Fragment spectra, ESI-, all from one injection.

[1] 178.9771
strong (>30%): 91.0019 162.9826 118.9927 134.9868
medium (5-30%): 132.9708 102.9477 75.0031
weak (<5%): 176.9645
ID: Mass differences fit CO2 to 134.9868, CH2O2 to 132.9708. Formula: undetermined. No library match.

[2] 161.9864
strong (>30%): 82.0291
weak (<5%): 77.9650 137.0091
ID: [M-H]- of C4H5NO4S; a weak lead is Acesulfame, CC1=CC(=O)NS(=O)(=O)O1 or something close to it.
Candidates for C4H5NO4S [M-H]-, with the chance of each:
Acesulfame, CC1=CC(=O)NS(=O)(=O)O1 22%
none of these 78%
Annotated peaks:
82.0291 C4H4NO- (loss of SO3)

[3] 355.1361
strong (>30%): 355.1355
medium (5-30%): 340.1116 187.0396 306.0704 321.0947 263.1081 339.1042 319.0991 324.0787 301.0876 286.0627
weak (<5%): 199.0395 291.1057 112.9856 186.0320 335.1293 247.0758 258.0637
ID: Mass differences fit HF to 335.1293. Candidate ion formulas, none certain: C24H19O3- 0.17. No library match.

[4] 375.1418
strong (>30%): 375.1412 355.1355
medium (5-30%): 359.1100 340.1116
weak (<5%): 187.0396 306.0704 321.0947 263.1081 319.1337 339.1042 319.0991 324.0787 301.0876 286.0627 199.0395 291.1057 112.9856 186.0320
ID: Mass differences fit HF to 355.1355. Candidate ion formulas, none certain: C24H20FO3- 0.23. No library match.

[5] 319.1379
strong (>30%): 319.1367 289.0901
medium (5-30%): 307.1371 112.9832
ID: Likely formula C18H24O3S ([M-H]-, ion C18H23O3S-).
Candidates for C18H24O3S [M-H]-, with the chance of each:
Dibunate, CC(C)(C)c1ccc2c(S(=O)(=O)O)c(C(C)(C)C)ccc2c1 32%
none of these 68%
Annotated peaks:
289.0901 C16H17O3S- (loss of C2H6)
319.1367 precursor
